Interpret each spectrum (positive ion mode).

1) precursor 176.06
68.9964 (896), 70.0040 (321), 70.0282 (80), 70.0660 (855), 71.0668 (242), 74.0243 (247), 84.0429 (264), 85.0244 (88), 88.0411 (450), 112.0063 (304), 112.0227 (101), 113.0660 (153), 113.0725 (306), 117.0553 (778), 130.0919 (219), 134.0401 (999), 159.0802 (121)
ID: Likely inorganic or metal-containing ion. A better scan would help confirm this. Observed at 75 s.

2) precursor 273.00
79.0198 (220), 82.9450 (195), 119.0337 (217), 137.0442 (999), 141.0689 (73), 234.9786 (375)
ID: Likely inorganic or metal-containing ion. A better scan would help confirm this. Observed at 75 s.

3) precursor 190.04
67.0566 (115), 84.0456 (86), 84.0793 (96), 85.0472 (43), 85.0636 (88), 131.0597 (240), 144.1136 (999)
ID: Likely inorganic or metal-containing ion. A better scan would help confirm this. Observed at 76 s.

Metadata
Sample origin: Mus musculus
Acquired on: ABI Sciex 5600 TripleTOF
Treatment: none (chow diet)
Genotype: wild type
Material: serum
This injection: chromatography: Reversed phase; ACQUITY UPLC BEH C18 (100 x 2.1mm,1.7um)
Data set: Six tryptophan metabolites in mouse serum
